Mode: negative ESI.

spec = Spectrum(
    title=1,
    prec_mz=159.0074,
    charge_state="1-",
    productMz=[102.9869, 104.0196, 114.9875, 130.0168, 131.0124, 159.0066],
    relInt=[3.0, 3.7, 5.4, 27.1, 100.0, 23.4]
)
Mass differences fit CO to 131.0124. Likely formula C9H4O3 ([M-H]-, ion C9H3O3-). Confidence 0.83. It comes off at 1119 s. Collision energy 30.

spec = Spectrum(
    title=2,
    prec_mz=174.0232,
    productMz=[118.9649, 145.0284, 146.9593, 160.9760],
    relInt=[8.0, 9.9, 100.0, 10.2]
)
Reads as inorganic or metal-containing ion. Confidence 0.80. It comes off at 1119 s. Collision energy 30.

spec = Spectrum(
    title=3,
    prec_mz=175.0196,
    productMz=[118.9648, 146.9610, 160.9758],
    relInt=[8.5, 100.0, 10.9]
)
Reads as inorganic or metal-containing ion. Confidence 0.80. It comes off at 1119 s. Collision energy 30.

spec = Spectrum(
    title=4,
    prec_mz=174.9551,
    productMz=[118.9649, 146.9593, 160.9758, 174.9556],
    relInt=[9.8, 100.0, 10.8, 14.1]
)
Reads as calcium adduct ion (CaC3H3O6-). This scan alone may not settle the call. Confidence 0.84. It comes off at 1122 s. Collision energy 30.

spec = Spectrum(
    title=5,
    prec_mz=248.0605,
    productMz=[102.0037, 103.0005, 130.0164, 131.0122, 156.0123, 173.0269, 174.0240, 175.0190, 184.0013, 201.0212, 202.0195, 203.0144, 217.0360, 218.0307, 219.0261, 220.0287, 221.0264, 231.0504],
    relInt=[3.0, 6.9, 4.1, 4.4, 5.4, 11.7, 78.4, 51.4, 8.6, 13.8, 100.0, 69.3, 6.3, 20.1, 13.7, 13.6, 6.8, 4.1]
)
Mass differences fit C2H5NO2 to 173.0269. It comes off at 1123 s. Collision energy 30.

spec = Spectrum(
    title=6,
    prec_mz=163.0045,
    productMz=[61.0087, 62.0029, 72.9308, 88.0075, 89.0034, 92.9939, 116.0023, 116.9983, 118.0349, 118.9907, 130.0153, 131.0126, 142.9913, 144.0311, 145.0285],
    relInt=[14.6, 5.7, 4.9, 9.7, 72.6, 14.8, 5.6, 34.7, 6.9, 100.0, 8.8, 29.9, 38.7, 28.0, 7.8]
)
Mass differences fit CH2O2 to 116.9983, C2H2O3 to 89.0034. The spectrum may be mixed. It comes off at 1123 s. Collision energy 30.

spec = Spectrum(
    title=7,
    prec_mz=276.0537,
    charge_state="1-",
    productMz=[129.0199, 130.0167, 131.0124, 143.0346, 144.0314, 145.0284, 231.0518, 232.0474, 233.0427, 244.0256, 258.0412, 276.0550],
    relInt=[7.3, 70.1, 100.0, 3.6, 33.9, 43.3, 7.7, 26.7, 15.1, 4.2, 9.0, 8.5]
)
Formula candidates: C13H11ClN3O2- (63% of fragment height). It comes off at 1123 s. Collision energy 30.

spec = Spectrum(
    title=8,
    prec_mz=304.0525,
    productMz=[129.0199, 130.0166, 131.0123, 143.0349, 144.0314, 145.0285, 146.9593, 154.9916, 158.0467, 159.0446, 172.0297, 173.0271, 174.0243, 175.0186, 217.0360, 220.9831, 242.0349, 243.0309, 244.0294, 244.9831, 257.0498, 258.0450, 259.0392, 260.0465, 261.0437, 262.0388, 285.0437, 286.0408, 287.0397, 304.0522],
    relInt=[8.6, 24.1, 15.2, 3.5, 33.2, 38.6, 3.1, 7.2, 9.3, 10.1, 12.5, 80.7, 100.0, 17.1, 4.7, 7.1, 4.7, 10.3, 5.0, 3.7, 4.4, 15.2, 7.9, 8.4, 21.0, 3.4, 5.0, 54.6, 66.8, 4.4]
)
Mass differences fit H2O to 286.0408, HNCO to 261.0437, CH2O2 to 258.0450. It comes off at 1124 s. Collision energy 30.

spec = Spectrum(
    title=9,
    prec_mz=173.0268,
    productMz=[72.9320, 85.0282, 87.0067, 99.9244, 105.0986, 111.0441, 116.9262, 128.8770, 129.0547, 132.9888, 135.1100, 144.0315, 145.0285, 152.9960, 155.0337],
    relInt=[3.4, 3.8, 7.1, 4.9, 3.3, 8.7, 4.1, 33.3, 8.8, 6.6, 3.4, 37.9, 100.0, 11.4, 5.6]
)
Unassigned. It comes off at 1124 s. Collision energy 30.

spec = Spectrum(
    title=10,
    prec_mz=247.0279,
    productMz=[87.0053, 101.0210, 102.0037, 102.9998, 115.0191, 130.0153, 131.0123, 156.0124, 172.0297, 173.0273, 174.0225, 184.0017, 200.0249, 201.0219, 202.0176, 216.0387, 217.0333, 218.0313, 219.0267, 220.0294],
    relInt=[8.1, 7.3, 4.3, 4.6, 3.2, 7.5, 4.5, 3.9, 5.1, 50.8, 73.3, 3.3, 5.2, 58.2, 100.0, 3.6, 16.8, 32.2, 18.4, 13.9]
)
Mass differences fit CH2O2 to 201.0219, C2H2O3 to 173.0273. It comes off at 1125 s. Collision energy 30.

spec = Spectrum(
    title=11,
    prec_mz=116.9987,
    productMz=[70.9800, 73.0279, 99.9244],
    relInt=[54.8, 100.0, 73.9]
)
Reads as inorganic or metal-containing ion. Confidence 0.80. It comes off at 1125 s. Collision energy 30.

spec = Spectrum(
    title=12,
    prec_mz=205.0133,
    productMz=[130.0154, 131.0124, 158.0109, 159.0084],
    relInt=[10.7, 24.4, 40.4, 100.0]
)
Mass differences fit C2H2O3 to 131.0124. Best ion formula, uncertain: C10H5O5-. This ion alone may not settle the call. Confidence 0.59. It comes off at 1126 s. Collision energy 30.

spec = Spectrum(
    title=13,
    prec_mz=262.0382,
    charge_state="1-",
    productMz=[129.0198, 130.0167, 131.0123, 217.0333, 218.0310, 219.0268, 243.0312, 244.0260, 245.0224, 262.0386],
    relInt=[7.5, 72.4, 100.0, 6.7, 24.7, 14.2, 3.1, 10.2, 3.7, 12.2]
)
Reads as metal adduct ion. Confidence 0.60. It comes off at 1129 s. Collision energy 30.

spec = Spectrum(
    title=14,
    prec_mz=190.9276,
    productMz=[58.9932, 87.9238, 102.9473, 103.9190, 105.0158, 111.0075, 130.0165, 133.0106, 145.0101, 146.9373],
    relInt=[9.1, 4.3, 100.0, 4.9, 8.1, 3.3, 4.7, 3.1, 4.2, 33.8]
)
Reads as inorganic or metal-containing ion. Confidence 0.80. It comes off at 1131 s. Collision energy 30.

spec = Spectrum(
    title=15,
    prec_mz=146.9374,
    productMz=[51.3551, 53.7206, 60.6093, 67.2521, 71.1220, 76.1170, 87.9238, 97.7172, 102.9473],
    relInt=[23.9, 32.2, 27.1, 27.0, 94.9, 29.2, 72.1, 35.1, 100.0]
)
Reads as inorganic or metal-containing ion. This scan alone may not settle the call. Confidence 0.78. It comes off at 1132 s. Collision energy 30.

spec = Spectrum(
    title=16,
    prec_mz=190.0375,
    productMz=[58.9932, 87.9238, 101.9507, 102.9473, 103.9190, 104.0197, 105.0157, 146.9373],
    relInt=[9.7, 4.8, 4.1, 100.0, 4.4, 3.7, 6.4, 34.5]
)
Reads as inorganic or metal-containing ion. Confidence 0.80. It comes off at 1135 s. Collision energy 30.

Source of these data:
Sample origin: Homo sapiens
MS platform: Agilent 6545 QTOF
Sample: genotype: control (empty vector); extract: 80% methanol; strain: MDA-MB-231; material: breast cancer cells; chromatography: Reversed phase; Agilent InfityLab Poroshell 120 SB-C18 (100 x 2.1mm, 2.7um)
Project: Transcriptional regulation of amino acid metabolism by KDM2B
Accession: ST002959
